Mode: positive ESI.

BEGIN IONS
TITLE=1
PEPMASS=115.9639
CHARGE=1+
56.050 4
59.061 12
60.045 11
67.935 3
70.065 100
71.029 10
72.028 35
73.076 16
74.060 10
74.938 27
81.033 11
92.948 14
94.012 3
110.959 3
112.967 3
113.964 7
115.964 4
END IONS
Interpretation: Formula: undetermined. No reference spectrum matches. Eluted at 441 s.

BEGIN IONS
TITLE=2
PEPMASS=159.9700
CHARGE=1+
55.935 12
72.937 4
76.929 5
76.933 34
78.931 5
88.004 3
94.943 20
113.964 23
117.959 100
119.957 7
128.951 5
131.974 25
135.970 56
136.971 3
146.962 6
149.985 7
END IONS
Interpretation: Reads as inorganic or metal-containing ion. Eluted at 441 s.

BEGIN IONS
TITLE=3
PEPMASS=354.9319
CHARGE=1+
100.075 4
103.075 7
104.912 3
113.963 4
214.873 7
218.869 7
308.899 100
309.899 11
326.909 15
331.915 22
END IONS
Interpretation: Reads as inorganic or metal-containing ion. Eluted at 442 s.

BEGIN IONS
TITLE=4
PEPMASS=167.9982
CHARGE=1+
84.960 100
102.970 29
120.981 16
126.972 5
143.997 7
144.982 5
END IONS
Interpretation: Reads as inorganic or metal-containing ion. Eluted at 442 s.

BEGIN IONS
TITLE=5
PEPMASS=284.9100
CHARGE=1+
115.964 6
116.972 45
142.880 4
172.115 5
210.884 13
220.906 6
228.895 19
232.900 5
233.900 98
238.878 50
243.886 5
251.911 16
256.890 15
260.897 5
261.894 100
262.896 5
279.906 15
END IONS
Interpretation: Reads as inorganic or metal-containing ion. Eluted at 442 s.

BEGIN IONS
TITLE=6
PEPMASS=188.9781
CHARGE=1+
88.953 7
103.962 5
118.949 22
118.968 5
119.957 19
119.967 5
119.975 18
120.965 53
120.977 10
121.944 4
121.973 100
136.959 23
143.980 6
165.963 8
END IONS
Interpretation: Reads as inorganic or metal-containing ion. Eluted at 444 s.

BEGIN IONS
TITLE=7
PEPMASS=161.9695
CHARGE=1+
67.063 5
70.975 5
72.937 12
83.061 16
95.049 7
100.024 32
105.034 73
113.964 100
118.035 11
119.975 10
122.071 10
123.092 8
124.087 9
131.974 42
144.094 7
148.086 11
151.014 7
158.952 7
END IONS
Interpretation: Formula: undetermined. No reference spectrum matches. Eluted at 446 s.

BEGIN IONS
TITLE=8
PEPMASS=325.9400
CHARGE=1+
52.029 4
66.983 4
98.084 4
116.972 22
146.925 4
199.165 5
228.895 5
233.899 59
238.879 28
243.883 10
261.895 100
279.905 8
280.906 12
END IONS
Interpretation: Reads as inorganic or metal-containing ion. Eluted at 446 s.

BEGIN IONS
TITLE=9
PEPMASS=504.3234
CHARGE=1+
57.070 23 C4H9+
65.091 4
207.053 4
263.046 20 C13H12O4P+
319.109 44 C17H20O4P+ (loss of C12H27N)
320.112 5
375.172 100 C21H28O4P+ (loss of C8H19N)
431.234 45 C25H36O4P+ (loss of C4H11N)
487.296 31 C29H44O4P+ (loss of NH3)
END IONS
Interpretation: Tentatively CC(C)(C)c1cc2c(c(C(C)(C)C)c1)OP(=O)(O)Oc1c(cc(C(C)(C)C)cc1C(C)(C)C)C2 (C29H43O4P, [M+NH4]+). Eluted at 447 s.
Chance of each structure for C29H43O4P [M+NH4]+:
- CC(C)(C)c1cc2c(c(C(C)(C)C)c1)OP(=O)(O)Oc1c(cc(C(C)(C)C)cc1C(C)(C)C)C2 0.63
- not listed 0.37

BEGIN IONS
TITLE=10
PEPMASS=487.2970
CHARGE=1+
50.943 3
57.070 30 C4H9+
61.946 4
202.871 4
236.149 5
263.046 36 C13H12O4P+
319.109 48 C17H20O4P+ (loss of C12H24)
375.171 100 C21H28O4P+ (loss of C8H16)
376.176 16
412.767 4
431.235 28 C25H36O4P+ (loss of C4H8)
478.238 5
END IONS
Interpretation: Tentatively CC(C)(C)c1cc2c(c(C(C)(C)C)c1)OP(=O)(O)Oc1c(cc(C(C)(C)C)cc1C(C)(C)C)C2 (C29H43O4P, [M+H]+). Likely class: Organic phosphoric acids and derivatives. Eluted at 447 s.
Chance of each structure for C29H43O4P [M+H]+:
- CC(C)(C)c1cc2c(c(C(C)(C)C)c1)OP(=O)(O)Oc1c(cc(C(C)(C)C)cc1C(C)(C)C)C2 0.52
- CC(C)(C)c1ccc2c(C(C)(C)C)c1Cc1c(C(C)(C)C)ccc(c1C(C)(C)C)OP(=O)(O)O2 0.04
- COP1(=O)Oc2c(cc(C(C)(C)C)cc2C(C)(C)C)-c2cc(C(C)(C)C)cc(C(C)(C)C)c2O1 0.04
- CC(C)(C)c1cc2c(c(C(C)(C)C)c1)Cc1c(cc(C(C)(C)C)cc1C(C)(C)C)OP(=O)(O)O2 0.04
- not listed 0.36

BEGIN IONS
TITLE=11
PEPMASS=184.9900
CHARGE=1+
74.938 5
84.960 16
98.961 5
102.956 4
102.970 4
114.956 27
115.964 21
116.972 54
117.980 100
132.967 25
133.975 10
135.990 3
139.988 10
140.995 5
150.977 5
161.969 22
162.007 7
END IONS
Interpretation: Reads as inorganic or metal-containing ion. Eluted at 448 s.

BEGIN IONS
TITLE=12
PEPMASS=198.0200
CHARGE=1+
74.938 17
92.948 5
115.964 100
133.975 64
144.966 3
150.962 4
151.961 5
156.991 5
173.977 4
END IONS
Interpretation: Reads as inorganic or metal-containing ion. Eluted at 450 s.

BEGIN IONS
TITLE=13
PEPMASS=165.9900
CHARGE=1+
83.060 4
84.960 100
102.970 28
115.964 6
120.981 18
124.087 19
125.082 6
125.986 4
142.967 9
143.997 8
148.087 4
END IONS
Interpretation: Formula: undetermined. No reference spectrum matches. Eluted at 451 s.

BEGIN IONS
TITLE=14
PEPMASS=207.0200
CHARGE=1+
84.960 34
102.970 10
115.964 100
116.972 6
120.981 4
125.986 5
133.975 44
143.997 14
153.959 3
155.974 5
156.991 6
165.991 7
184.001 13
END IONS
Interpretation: Reads as inorganic or metal-containing ion. Eluted at 452 s.

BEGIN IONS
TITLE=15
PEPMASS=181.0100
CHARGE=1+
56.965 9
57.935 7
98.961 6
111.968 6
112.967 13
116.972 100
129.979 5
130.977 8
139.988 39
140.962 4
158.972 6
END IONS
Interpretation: Reads as inorganic or metal-containing ion. Eluted at 453 s.

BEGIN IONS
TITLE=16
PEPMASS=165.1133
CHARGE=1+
59.061 17 C2H7N2+ (loss of C6H6N2)
67.892 3
83.060 57 C4H7N2+ (loss of C4H6N2)
100.024 5
107.060 23 C6H7N2+ (loss of C2H6N2)
113.963 4
115.964 34
116.972 13
118.035 4
120.081 15
123.091 7 C7H11N2+ (loss of CH2N2)
124.087 100 C6H10N3+ (loss of C2H3N)
125.071 6
125.082 25 C5H9N4+ (loss of C3H4)
133.975 14
142.967 72
148.087 40 C8H10N3+ (loss of NH3)
149.071 5
165.114 62 C8H13N4+ precursor
END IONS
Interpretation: Best ion formula, uncertain: C8H13N4+. Eluted at 453 s.

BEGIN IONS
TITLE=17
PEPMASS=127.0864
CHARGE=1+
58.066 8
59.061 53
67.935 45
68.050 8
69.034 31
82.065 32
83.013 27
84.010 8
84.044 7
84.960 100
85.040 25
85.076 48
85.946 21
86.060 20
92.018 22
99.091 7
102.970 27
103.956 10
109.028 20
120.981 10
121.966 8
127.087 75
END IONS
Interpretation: Ion C6H11N2O+, likely [M+H]+ of C6H10N2O; structure open. Eluted at 454 s.

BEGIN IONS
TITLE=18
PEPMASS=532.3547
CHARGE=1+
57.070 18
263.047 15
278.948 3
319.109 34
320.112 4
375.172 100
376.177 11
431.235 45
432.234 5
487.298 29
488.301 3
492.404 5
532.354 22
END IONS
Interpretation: Mass differences fit C2H7N to 487.298. Ranked ion formulas (unconfirmed): C31H51NO4P+ (61% of fragment height). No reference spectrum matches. Eluted at 455 s.

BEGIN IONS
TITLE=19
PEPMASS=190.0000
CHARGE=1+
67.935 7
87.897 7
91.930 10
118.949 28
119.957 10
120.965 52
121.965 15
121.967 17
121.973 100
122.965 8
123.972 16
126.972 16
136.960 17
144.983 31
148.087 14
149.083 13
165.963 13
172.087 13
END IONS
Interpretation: Reads as inorganic or metal-containing ion. Eluted at 458 s.

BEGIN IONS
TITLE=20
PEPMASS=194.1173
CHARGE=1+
58.066 17 C3H8N+ (loss of C8H8O2)
68.943 2
102.948 2
112.967 8
125.964 7
130.977 4
135.044 60 C8H7O2+ (loss of C3H9N)
143.975 5
155.975 8
194.117 100 C11H16NO2+ precursor
END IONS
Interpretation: Ion formula C11H16NO2+; adduct and structure open. This scan alone may not settle the call. Eluted at 459 s.

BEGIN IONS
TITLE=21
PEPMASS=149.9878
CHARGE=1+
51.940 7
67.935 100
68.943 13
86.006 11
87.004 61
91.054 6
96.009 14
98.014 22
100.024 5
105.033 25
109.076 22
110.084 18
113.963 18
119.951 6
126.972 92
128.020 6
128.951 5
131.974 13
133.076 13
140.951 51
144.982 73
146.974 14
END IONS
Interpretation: Formula: undetermined. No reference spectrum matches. Eluted at 460 s.

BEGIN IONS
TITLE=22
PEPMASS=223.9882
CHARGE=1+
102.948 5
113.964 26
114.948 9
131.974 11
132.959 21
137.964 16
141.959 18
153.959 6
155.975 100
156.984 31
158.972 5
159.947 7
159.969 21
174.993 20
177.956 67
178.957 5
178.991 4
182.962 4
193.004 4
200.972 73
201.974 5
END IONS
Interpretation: Reads as inorganic or metal-containing ion. Eluted at 461 s.

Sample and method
Instrument: Q Exactive
Run type: blank
Study: SEED - Saliva Dataset
Tags: saliva, human, SEED
